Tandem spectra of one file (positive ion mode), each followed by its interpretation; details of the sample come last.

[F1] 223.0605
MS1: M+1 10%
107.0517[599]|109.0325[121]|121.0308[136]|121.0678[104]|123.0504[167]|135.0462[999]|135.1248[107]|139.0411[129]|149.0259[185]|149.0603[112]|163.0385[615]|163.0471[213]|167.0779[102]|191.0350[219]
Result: Tentative composition C11H11O5+. Another ion of the same compound would help confirm this. Much of the strong signal is not assigned to this ion. It comes off at 0.3 min. Collision energy 20.

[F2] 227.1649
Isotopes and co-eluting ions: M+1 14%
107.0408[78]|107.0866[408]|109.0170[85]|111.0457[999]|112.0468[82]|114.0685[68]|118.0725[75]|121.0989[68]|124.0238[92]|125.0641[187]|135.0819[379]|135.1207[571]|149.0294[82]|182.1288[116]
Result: Tentative composition C13H23O3+. This scan alone may not settle the call. Much of the strong signal is not assigned to this ion. It comes off at 0.9 min. Collision energy 20.

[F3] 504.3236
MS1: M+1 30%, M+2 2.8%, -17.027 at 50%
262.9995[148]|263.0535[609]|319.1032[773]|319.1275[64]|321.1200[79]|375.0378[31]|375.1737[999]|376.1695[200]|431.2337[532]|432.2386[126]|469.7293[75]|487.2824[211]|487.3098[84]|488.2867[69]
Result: Tentative composition C29H47NO4P+. Another ion of the same compound would help confirm this. It comes off at 1.8 min. Collision energy 20.

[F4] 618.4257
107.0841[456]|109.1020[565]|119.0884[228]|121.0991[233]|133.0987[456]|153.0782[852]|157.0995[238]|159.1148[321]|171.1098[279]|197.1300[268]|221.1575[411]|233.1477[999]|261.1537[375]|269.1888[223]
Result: By mass alone: 109.1020 C8H13+. Formula: undetermined. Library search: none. It comes off at 2.0 min. Collision energy 20.

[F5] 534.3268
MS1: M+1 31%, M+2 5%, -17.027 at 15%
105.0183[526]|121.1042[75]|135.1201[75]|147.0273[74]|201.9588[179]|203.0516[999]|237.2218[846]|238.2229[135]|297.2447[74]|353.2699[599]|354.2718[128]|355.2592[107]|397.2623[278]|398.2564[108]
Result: Tentative composition C26H48NO10+. This scan alone may not settle the call. (p = 0.73). It comes off at 2.1 min. Collision energy 20.
Peak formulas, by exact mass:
- m/z 105.0183 C3H5O4+
- m/z 237.2218 C16H29O+
- m/z 353.2699 C21H37O4+
- m/z 397.2623 C25H35NO3+•

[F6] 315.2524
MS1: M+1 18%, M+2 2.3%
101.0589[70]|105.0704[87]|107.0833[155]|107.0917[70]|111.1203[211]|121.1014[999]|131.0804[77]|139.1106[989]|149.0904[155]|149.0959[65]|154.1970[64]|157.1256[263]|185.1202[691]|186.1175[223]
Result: Composition C18H35O4+; not identified further. This scan alone may not settle the call. It comes off at 2.3 min. Collision energy 20.

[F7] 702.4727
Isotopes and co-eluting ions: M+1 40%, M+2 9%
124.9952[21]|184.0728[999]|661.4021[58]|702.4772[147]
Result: Probably PS O-31:3, C37H68NO9P, as [M+H]+. (p = 0.72). It comes off at 2.4 min. Collision energy 20.
Peak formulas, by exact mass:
- m/z 184.0728 C5H15NO4P+
- m/z 702.4772 precursor

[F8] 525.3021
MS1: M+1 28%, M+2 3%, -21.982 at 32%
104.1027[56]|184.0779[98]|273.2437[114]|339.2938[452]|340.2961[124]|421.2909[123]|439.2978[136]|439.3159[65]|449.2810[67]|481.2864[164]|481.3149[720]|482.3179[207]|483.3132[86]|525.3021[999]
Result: Tentative composition C26H46NaO9+. Another ion of the same compound would help confirm this. It comes off at 2.4 min. Collision energy 20.

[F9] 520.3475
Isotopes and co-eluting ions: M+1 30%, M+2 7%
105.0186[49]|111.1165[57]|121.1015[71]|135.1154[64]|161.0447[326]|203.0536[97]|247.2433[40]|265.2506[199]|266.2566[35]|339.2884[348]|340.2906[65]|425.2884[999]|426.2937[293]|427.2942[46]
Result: Ion C26H50NO9+, likely [M+NH4]+ of C26H46O9; structure open. (p = 0.83). It comes off at 2.4 min. Collision energy 20.
Peak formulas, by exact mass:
- m/z 105.0186 C3H5O4+
- m/z 111.1165 C8H15+
- m/z 161.0447 C6H9O5+
- m/z 339.2884 C21H39O3+
- m/z 425.2884 C24H41O6+ (loss of C2H9NO3)

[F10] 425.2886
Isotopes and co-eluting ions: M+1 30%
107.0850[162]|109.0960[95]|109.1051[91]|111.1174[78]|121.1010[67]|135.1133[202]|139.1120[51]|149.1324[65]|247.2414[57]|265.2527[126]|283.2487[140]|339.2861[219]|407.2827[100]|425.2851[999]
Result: By mass alone: 149.1324 C11H17+, 139.1120 C9H15O+, 111.1174 C8H15+, 107.0850 C8H11+. Formula: undetermined. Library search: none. It comes off at 2.4 min. Collision energy 20.

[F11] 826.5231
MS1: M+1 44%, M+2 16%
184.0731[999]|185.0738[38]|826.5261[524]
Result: Ion C44H77NO11P+, likely [M+H]+ of C44H76NO11P; structure open. Likely class: Glycerophospholipids. (p = 0.81). It comes off at 2.4 min. Collision energy 20.
Peak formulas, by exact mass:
- m/z 184.0731 C5H15NO4P+
- m/z 826.5261 precursor

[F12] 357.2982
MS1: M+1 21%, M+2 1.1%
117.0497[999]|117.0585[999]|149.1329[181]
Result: Tentative composition C21H41O4+. This scan alone may not settle the call. Much of the strong signal is not assigned to this ion. It comes off at 2.4 min. Collision energy 20.

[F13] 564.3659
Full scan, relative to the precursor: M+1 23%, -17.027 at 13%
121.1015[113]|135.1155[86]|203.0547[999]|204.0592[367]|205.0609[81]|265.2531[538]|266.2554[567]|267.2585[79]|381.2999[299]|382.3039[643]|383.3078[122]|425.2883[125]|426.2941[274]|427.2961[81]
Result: Formula: undetermined. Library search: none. It comes off at 2.6 min. Collision energy 20.

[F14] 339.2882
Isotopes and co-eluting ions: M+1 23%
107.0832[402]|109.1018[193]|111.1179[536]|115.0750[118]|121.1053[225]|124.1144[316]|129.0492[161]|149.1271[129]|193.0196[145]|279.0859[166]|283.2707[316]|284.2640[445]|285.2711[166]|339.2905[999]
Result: Composition C21H39O3+; not identified further. Much of the strong signal is not assigned to this ion. It comes off at 2.6 min. Collision energy 20.

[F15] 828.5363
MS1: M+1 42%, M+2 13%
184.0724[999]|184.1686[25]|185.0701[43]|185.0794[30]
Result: Tentative composition C44H79NO11P+. This scan alone may not settle the call. (p = 0.72). It comes off at 2.6 min. Collision energy 20.
Structure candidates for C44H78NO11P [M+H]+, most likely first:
- CCCCCC=CCC1C(=CC2OC2CCCC(=O)OC(COC(=O)CCCCCCCCCCCCCCC)COP(=O)([O-])OCC[N+](C)(C)C)C(=O)CC1O 0.29
- none of these 0.71
Peak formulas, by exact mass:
- m/z 184.0724 C5H15NO4P+

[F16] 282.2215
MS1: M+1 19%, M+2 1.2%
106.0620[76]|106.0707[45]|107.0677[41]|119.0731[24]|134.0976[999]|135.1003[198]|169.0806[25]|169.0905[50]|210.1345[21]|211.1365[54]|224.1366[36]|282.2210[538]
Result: Tentative composition C20H28N+. This scan alone may not settle the call. It comes off at 2.7 min. Collision energy 20.

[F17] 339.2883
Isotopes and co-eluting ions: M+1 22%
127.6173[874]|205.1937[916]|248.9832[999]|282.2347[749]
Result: Composition C21H39O3+; not identified further. This scan alone may not settle the call. Much of the strong signal is not assigned to this ion. It comes off at 2.7 min. Collision energy 20.

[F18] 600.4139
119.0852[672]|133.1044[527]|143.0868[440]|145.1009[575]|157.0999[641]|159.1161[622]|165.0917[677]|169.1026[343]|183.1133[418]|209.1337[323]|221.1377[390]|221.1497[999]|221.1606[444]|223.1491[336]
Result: By mass alone: 165.0917 C10H13O2+, 159.1161 C12H15+, 145.1009 C11H13+, 119.0852 C9H11+. Formula: undetermined. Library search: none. It comes off at 2.7 min. Collision energy 20.

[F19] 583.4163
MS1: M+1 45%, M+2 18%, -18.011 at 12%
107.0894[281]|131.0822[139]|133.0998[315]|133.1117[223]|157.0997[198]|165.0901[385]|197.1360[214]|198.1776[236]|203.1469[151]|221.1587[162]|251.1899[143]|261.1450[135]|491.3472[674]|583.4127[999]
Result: Composition C40H55O3+; not identified further. Another ion of the same compound would help confirm this. It comes off at 2.7 min. Collision energy 20.

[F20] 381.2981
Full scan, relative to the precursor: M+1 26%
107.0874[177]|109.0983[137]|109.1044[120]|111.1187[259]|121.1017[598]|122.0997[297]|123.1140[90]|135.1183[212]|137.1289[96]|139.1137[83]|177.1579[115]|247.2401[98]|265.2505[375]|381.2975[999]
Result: Tentative composition C21H42NaO4+. Another ion of the same compound would help confirm this. It comes off at 2.8 min. Collision energy 20.

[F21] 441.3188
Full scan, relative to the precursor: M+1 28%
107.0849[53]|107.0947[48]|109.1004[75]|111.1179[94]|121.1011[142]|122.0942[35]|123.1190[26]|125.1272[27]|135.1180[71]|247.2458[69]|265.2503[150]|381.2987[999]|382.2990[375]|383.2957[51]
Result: Mass differences fit C2H4O2 to 381.2987. By mass alone: 109.1004 C8H13+, 107.0849 C8H11+. Formula: undetermined. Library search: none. It comes off at 2.8 min. Collision energy 20.

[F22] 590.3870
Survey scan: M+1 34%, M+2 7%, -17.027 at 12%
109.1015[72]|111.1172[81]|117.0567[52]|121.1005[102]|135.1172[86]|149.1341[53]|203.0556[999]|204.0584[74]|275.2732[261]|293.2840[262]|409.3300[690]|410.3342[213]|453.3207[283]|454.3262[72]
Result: Ion C30H56NO10+, likely [M+NH4]+ of C30H52O10; structure open. (p = 0.75). It comes off at 2.9 min. Collision energy 20.
Peak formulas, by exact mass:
- m/z 109.1015 C8H13+
- m/z 111.1172 C8H15+
- m/z 135.1172 C10H15+
- m/z 203.0556 C8H11O6+
- m/z 275.2732 C20H35+
- m/z 293.2840 C20H37O+
- m/z 409.3300 C25H45O4+
- m/z 453.3207 C26H45O6+

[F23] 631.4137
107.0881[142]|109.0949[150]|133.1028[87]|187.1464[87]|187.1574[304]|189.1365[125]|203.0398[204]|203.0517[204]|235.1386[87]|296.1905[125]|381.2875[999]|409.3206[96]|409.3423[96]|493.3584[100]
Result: Tentative composition C32H59N2O10+. Another ion of the same compound would help confirm this. (p = 0.73). It comes off at 2.9 min. Collision energy 20.
Peak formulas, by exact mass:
- m/z 203.0398 C4H11O9+
- m/z 203.0517 C3H11N2O8+
- m/z 381.2875 C22H39NO4+•
- m/z 409.3423 C24H45N2O3+

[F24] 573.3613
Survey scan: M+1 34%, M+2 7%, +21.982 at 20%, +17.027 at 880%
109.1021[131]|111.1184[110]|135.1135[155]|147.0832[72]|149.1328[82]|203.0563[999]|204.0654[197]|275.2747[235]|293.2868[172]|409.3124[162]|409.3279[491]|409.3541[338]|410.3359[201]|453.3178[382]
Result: Tentative composition C30H53O10+. Another ion of the same compound would help confirm this. It comes off at 2.9 min. Collision energy 20.

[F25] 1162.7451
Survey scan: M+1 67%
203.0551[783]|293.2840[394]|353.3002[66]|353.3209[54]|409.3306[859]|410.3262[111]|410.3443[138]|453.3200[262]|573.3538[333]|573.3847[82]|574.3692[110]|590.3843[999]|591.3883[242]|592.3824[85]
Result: Tentative composition C60H108NO20+. Another ion of the same compound would help confirm this. (p = 0.73). It comes off at 2.9 min. Collision energy 20.
Peak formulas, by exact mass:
- m/z 203.0551 C8H11O6+
- m/z 293.2840 C20H37O+
- m/z 353.3209 C26H41+
- m/z 409.3306 C25H45O4+
- m/z 410.3262 C24H44NO4+
- m/z 453.3200 C26H45O6+

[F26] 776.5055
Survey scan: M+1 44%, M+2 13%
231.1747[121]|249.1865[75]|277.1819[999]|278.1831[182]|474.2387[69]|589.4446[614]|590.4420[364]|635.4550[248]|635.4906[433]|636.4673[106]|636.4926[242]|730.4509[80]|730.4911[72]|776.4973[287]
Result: Tentative composition C40H75NO11P+. It comes off at 3.0 min. Collision energy 20.
Peak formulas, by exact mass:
- m/z 231.1747 C16H23O+
- m/z 277.1819 C20H23N+•
- m/z 589.4446 C36H61O6+
- m/z 590.4420 C35H60NO6+
- m/z 635.4550 C37H63O8+
- m/z 635.4906 C38H67O7+

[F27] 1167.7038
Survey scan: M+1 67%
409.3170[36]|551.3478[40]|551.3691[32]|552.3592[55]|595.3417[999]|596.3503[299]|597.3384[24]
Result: Tentative composition C60H104NaO20+. Another ion of the same compound would help confirm this. Much of the strong signal is not assigned to this ion. It comes off at 3.0 min. Collision energy 20.

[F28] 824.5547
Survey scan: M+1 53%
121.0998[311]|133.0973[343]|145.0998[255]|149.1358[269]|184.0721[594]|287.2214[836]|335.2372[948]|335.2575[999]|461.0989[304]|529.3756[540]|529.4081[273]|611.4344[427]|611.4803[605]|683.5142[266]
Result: By mass alone: 133.0973 C5H13N2O2+. Formula: undetermined. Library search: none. It comes off at 3.0 min. Collision energy 20.

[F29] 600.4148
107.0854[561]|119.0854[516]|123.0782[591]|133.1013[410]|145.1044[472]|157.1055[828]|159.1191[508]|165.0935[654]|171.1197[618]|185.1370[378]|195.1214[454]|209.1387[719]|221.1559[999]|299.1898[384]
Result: By mass alone: 133.1013 C10H13+, 119.0854 C9H11+, 107.0854 C8H11+. Formula: undetermined. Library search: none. It comes off at 3.0 min. Collision energy 20.

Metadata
Listed for the study as a whole: Oryza sativa, blank sample, Lactuca sativa var. capitata, Allium cepa
Instrument: Waters Xevo G2 Q-Tof
Sample metadata: tissue: leaf, stem; growth med: soil (promix and vermiculite); organism: Sesamum indicum
Study: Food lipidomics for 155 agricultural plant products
